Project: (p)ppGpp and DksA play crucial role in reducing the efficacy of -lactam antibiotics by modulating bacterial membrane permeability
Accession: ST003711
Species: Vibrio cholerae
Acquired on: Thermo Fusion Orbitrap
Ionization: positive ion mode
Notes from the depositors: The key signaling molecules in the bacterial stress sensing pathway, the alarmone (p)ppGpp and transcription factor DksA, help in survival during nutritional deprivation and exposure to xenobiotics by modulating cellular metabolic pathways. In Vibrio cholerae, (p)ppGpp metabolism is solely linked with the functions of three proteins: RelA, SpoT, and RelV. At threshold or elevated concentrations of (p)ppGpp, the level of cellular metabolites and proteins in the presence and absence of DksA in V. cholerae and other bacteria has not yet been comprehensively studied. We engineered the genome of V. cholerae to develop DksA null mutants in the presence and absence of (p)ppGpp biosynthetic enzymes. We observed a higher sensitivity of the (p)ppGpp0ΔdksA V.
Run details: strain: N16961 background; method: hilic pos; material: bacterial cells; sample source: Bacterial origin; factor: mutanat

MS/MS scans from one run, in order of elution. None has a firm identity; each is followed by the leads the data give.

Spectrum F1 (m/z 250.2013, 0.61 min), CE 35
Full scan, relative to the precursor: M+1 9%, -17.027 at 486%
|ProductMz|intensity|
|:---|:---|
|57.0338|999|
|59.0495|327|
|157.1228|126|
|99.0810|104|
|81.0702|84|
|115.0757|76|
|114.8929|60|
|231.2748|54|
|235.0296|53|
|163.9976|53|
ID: Tentative composition C12H28NO4+. Confidence 0.67.
Chance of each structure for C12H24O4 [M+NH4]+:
  C=CCOCC(C)OCC(C)OCC(C)O: 31%
  2-[2-(2-prop-2-enoxypropoxy)propoxy]propan-1-ol, C=CCOC(C)COC(C)COC(C)CO: 5%
  something else: 64%
Annotated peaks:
  57.0338 C3H5O+
  59.0495 C3H7O+
  81.0702 C6H9+
  99.0810 C6H11O+
  115.0757 C6H11O2+
  157.1228 C9H17O2+ (C3H11NO2 lost)

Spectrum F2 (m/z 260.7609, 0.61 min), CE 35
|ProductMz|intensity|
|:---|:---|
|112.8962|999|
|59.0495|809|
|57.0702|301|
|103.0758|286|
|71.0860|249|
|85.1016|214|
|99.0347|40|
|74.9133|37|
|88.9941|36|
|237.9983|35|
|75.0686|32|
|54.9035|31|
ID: Formula: undetermined. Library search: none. The spectrum may be mixed.

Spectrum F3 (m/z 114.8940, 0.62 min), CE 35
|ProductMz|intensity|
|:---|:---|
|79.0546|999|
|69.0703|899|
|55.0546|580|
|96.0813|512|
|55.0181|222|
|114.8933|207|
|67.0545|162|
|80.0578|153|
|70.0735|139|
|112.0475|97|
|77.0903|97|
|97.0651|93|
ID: Formula: undetermined. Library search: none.

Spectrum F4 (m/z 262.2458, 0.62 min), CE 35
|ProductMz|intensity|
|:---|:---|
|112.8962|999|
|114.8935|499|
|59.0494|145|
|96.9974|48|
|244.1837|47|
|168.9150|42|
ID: The ion is C15H33O3+. What was isolated is the M+1 isotope of that ion. The spectrum may be mixed.

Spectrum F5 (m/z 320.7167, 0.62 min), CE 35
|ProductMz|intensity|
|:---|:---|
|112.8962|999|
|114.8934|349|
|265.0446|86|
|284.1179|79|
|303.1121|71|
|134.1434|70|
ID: Likely inorganic or metal-containing ion. A better scan would help confirm this. Confidence 0.78.

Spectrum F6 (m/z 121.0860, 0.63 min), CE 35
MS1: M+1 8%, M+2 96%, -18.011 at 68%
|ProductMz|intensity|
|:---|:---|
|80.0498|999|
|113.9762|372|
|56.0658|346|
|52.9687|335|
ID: Tentative composition C5H13O3+. Much of the strong signal is not assigned to this ion.

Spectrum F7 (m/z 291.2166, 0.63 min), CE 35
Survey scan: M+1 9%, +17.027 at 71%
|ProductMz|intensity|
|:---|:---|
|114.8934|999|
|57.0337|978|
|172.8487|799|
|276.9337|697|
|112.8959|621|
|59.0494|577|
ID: Tentative composition C15H31O5+. A better scan would help confirm this. Much of the strong signal is not assigned to this ion.

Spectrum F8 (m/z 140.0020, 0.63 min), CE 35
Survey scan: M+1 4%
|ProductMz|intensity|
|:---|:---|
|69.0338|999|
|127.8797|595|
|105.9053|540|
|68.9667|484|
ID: Likely inorganic or metal-containing ion. Confidence 0.65.

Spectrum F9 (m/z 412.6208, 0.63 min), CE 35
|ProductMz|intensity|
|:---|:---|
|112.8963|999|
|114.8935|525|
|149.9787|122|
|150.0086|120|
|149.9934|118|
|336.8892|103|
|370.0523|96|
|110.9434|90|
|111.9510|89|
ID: Likely inorganic or metal-containing ion. A better scan would help confirm this. Confidence 0.78.

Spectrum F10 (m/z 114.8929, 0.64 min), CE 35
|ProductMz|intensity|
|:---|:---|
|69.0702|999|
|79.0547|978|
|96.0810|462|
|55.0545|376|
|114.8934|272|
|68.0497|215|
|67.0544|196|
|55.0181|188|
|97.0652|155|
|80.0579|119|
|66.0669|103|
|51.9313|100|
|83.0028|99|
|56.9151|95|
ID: Formula: undetermined. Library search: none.

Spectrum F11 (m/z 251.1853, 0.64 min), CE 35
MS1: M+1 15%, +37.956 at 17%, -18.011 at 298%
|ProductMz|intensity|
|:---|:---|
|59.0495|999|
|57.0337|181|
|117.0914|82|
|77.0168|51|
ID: Tentatively Tetrapropylene glycol, CC(O)COC(C)COC(C)COC(C)CO or a related isomer (C12H26O5, [M+H]+). Confidence 0.51.
Chance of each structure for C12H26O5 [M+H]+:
  Tetrapropylene glycol, CC(O)COC(C)COC(C)COC(C)CO: 33%
  CC(O)COCC(C)OC(C)COCC(C)O: 7%
  1-[2-[2-(2-hydroxypropoxy)propoxy]propoxy]propan-2-ol, CC(O)COCC(C)OCC(C)OCC(C)O: 6%
  3-[3-[3-(3-hydroxypropoxy)propoxy]propoxy]propan-1-ol, OCCCOCCCOCCCOCCCO: 4%
  something else: 50%
Annotated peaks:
  57.0337 C3H5O+
  59.0495 C3H7O+
  117.0914 C6H13O2+

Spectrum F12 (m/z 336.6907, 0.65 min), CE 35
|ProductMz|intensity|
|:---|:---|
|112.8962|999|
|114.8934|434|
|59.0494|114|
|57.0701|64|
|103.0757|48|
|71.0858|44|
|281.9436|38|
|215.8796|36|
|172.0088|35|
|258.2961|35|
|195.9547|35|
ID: Likely inorganic or metal-containing ion. Confidence 0.80.

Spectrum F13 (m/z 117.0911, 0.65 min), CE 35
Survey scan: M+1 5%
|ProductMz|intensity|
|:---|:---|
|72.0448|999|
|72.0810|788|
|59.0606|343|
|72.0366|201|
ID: Tentative composition C6H13O2+. May be an in-source fragment. Much of the strong signal is not assigned to this ion.

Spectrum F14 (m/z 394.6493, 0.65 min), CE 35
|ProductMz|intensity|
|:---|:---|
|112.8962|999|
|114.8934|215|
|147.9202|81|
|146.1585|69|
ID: Likely inorganic or metal-containing ion. A better scan would help confirm this. Confidence 0.78.

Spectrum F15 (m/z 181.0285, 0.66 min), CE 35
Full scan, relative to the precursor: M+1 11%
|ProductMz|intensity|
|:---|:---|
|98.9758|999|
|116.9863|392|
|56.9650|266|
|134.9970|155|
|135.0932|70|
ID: Likely inorganic or metal-containing ion. Confidence 0.80.
